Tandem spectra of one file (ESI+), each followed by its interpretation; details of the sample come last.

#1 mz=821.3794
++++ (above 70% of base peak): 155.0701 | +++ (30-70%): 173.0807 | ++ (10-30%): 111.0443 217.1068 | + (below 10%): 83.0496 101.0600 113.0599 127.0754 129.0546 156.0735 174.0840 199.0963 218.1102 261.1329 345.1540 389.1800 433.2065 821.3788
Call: Best ion formula, uncertain: C38H61O19+. Estimated probability 0.58. RT 5.5 min.
Peaks:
  m/z 83.0496 C5H7O+
  m/z 111.0443 C6H7O2+
  m/z 127.0754 C7H11O2+
  m/z 217.1068 C10H17O5+
  m/z 389.1800 C18H29O9+
  m/z 433.2065 C20H33O10+
  m/z 821.3788 C38H61O19+ (precursor)
Ranked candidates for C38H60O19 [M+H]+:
  0.18 O=C1CCCCC(=O)OCCOCCOC(=O)CCCCC(=O)OCCOC(=O)CCCCC(=O)OCCOCCOC(=O)CCCCC(=O)OCCOCCO1 (in silico)
  0.82 none of these

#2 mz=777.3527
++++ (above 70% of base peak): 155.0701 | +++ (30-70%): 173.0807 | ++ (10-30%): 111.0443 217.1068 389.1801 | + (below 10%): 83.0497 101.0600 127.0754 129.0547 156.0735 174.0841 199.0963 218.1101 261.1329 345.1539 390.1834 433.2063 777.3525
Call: Ion C36H57O18+, likely [2M+H]+ of C18H28O9; structure open. This ion alone may not settle the call. Estimated probability 0.72. RT 5.5 min.
Peaks:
  m/z 83.0497 C5H7O+
  m/z 111.0443 C6H7O2+
  m/z 127.0754 C7H11O2+
  m/z 129.0547 C6H9O3+
  m/z 217.1068 C10H17O5+
  m/z 345.1539 C16H25O8+
  m/z 389.1801 C18H29O9+
  m/z 433.2063 C20H33O10+
  m/z 777.3525 C36H57O18+ (precursor)

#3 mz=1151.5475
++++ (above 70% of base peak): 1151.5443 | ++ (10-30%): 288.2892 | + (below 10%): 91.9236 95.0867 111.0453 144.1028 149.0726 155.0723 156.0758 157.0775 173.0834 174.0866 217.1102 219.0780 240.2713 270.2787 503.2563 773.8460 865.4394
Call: Best ion formula, uncertain: C52H88NaO26+. This ion alone may not settle the call. RT 5.5 min.

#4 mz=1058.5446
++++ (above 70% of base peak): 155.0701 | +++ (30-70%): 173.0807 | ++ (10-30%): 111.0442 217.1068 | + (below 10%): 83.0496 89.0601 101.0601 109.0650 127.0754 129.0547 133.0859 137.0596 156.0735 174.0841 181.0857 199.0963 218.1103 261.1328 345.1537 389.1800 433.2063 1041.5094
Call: Best ion formula, uncertain: C48H84NO24+. Estimated probability 0.53. RT 5.5 min.
Peaks:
  m/z 83.0496 C5H7O+
  m/z 89.0601 C4H9O2+
  m/z 111.0442 C6H7O2+
  m/z 129.0547 C6H9O3+
  m/z 137.0596 C8H9O2+
  m/z 199.0963 C10H15O4+
  m/z 217.1068 C10H17O5+
  m/z 261.1328 C12H21O6+
  m/z 389.1800 C18H29O9+
  m/z 433.2063 C20H33O10+

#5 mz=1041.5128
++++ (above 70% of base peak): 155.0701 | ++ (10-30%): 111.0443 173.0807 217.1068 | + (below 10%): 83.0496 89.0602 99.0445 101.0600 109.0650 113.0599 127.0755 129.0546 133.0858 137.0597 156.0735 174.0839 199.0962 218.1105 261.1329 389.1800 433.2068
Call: Best ion formula, uncertain: C48H81O24+. This ion alone may not settle the call. Estimated probability 0.75. RT 5.5 min.
Peaks:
  m/z 83.0496 C5H7O+
  m/z 89.0602 C4H9O2+
  m/z 111.0443 C6H7O2+
  m/z 127.0755 C7H11O2+
  m/z 129.0546 C6H9O3+
  m/z 217.1068 C10H17O5+
  m/z 261.1329 C12H21O6+
  m/z 389.1800 C18H29O9+
  m/z 433.2068 C20H33O10+

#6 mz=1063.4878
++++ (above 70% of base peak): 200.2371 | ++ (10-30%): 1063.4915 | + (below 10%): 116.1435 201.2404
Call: Best ion formula, uncertain: C48H80NaO24+. This ion alone may not settle the call. Some main peaks are unassigned, so the spectrum may be mixed. RT 5.5 min.

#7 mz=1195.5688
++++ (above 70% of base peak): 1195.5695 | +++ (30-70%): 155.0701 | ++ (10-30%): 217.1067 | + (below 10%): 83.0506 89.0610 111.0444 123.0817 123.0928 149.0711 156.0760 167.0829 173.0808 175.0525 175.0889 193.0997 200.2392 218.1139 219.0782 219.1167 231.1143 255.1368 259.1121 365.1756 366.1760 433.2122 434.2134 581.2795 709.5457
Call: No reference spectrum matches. No confident formula. Small ions: 123.0928 C7H11N2+, 89.0610 C4H9O2+. RT 5.5 min.

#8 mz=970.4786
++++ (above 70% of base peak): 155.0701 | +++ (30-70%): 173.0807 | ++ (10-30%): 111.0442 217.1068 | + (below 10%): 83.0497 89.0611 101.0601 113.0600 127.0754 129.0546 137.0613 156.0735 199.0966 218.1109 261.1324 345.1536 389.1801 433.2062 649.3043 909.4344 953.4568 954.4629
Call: Best ion formula, uncertain: C44H76NO22+. Estimated probability 0.70. RT 5.5 min.
Peaks:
  m/z 83.0497 C5H7O+
  m/z 111.0442 C6H7O2+
  m/z 127.0754 C7H11O2+
  m/z 129.0546 C6H9O3+
  m/z 217.1068 C10H17O5+
  m/z 261.1324 C12H21O6+
  m/z 389.1801 C18H29O9+
  m/z 433.2062 C20H33O10+
  m/z 953.4568 C44H73O22+
  m/z 954.4629 C43H72NO22+

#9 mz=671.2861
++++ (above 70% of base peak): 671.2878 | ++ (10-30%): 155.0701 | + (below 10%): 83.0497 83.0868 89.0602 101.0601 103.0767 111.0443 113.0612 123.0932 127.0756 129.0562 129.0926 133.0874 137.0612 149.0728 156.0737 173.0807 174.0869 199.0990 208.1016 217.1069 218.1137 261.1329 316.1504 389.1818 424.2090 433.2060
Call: Ion C30H48NaO15+, likely [M+Na]+ of C30H48O15; structure open. This ion alone may not settle the call. Estimated probability 0.89. RT 5.5 min.
Peaks:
  m/z 83.0497 C5H7O+
  m/z 89.0602 C4H9O2+
  m/z 101.0601 C5H9O2+
  m/z 111.0443 C6H7O2+
  m/z 127.0756 C7H11O2+
  m/z 129.0562 C6H9O3+
  m/z 129.0926 C7H13O2+
  m/z 671.2878 C30H48NaO15+ (precursor)

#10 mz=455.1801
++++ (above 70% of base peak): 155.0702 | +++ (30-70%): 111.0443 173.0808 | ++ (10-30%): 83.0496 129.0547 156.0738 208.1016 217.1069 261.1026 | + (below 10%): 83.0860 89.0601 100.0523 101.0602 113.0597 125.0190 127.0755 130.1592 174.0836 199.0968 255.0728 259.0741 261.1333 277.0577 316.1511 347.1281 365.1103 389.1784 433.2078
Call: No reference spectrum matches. Formula candidates: C24H27N2O7+, score 0.19. Small ions: 130.1592 C8H20N+. RT 5.5 min.

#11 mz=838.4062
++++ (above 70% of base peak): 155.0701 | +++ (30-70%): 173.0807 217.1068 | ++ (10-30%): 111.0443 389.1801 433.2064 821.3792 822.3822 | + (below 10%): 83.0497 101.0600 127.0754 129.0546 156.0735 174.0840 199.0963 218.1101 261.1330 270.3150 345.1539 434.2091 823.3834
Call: Ion C38H64NO19+, likely [M+NH4]+ of C38H60O19; structure open. Estimated probability 0.89. RT 5.6 min.
Peaks:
  m/z 83.0497 C5H7O+
  m/z 111.0443 C6H7O2+
  m/z 217.1068 C10H17O5+
  m/z 389.1801 C18H29O9+
  m/z 433.2064 C20H33O10+
  m/z 821.3792 C38H61O19+
  m/z 822.3822 C37H60NO19+

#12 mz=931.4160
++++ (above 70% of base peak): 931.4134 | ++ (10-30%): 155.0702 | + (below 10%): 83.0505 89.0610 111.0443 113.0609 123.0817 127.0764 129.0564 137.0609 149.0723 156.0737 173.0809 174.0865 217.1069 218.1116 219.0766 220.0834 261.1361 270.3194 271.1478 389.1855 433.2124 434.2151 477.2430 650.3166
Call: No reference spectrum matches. No confident formula. Small ions: 89.0610 C4H9O2+, 83.0505 C5H7O+. RT 5.6 min.

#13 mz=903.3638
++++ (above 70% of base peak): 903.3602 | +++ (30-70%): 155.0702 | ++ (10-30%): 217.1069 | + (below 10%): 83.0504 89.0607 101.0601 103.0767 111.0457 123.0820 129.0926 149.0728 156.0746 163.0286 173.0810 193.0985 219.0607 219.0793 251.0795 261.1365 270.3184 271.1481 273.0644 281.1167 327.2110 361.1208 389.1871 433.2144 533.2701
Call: Ion C40H64KO20+, likely [M+K]+ of C40H64O20; structure open. This ion alone may not settle the call. Estimated probability 0.85. RT 5.6 min.
Peaks:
  m/z 83.0504 C5H7O+
  m/z 89.0607 C4H9O2+
  m/z 101.0601 C5H9O2+
  m/z 103.0767 C5H11O2+
  m/z 149.0728 C8H14K+
  m/z 193.0985 C10H18KO+
  m/z 217.1069 C10H17O5+
  m/z 219.0793 C11H16KO2+
  m/z 389.1871 C24H30KO2+
  m/z 533.2701 C24H46KO10+
  m/z 903.3602 C40H64KO20+ (precursor)

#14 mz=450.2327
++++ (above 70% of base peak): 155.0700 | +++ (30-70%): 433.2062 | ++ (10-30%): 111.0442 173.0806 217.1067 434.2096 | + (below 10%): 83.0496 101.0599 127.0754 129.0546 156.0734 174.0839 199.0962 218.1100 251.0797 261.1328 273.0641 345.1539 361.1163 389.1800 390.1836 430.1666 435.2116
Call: Likely 1,4,7,14,17,20-hexaoxacyclohexacosane-8,13,21,26-tetrone, O=C1CCCCC(=O)OCCOCCOC(=O)CCCCC(=O)OCCOCCO1 (C20H32O10, [M+NH4]+). Class: Carboxylic acids and derivatives. Estimated probability 0.74. RT 5.6 min.
Peaks:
  m/z 83.0496 C5H7O+
  m/z 111.0442 C6H7O2+
  m/z 217.1067 C10H17O5+
  m/z 389.1800 C18H29O9+
  m/z 433.2062 C20H33O10+
Ranked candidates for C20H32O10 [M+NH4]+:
  0.74 1,4,7,14,17,20-hexaoxacyclohexacosane-8,13,21,26-tetrone, O=C1CCCCC(=O)OCCOCCOC(=O)CCCCC(=O)OCCOCCO1
  0.26 none of these

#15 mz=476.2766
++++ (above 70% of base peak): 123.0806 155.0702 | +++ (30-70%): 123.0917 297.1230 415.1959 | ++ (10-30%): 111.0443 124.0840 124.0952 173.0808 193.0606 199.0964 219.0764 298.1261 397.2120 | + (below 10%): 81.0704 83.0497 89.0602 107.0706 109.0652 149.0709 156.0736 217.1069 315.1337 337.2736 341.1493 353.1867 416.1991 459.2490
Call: Best ion formula, uncertain: C25H38N3O6+. This ion alone may not settle the call. Estimated probability 0.83. RT 5.7 min.
Peaks:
  m/z 81.0704 C6H9+
  m/z 83.0497 C5H7O+
  m/z 107.0706 C4H11O3+
  m/z 109.0652 C7H9O+
  m/z 111.0443 C6H7O2+
  m/z 123.0806 C8H11O+
  m/z 123.0917 C7H11N2+
  m/z 149.0709 C8H9N2O+
  m/z 193.0606 C9H9N2O3+
  m/z 199.0964 C10H15O4+
  m/z 217.1069 C10H17O5+
  m/z 219.0764 C11H11N2O3+
  m/z 297.1230 C14H19NO6+•
  m/z 315.1337 C17H19N2O4+
  m/z 397.2120 C23H29N2O4+
  m/z 459.2490 C25H35N2O6+

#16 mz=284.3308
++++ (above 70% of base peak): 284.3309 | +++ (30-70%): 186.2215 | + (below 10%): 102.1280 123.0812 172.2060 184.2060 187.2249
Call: Best ion formula, uncertain: C19H42N+. Estimated probability 0.77. RT 5.7 min.
Peaks:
  m/z 102.1280 C6H16N+
  m/z 186.2215 C12H28N+
  m/z 284.3309 C19H42N+ (precursor)

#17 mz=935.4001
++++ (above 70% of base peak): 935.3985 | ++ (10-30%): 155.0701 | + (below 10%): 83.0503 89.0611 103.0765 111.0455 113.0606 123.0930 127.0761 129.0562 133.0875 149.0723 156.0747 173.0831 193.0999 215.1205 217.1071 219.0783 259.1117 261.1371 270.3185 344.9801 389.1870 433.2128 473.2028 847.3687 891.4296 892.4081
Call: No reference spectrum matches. No confident formula. Small ions: 123.0930 C7H11N2+, 111.0455 C6H7O2+, 103.0765 C5H11O2+, 89.0611 C4H9O2+. Commonly read as 89.0611 (polyethylene glycol unit), though other structures fit. RT 5.7 min.

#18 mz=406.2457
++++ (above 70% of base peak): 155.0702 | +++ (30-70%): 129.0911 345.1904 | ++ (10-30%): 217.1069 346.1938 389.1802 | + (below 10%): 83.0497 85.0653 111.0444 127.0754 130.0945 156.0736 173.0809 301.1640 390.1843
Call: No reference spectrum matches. Formula candidates: C19H36NO8+, score 0.11. RT 5.7 min.

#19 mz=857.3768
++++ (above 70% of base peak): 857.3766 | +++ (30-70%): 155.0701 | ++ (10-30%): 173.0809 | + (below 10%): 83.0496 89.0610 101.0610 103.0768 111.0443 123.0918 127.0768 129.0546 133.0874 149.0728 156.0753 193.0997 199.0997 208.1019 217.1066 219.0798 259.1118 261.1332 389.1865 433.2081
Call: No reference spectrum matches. No confident formula. Small ions: 123.0918 C7H11N2+, 103.0768 C5H11O2+, 89.0610 C4H9O2+. RT 5.7 min.

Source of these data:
Sample origin: Homo sapiens
Acquired on: Q Exactive
Study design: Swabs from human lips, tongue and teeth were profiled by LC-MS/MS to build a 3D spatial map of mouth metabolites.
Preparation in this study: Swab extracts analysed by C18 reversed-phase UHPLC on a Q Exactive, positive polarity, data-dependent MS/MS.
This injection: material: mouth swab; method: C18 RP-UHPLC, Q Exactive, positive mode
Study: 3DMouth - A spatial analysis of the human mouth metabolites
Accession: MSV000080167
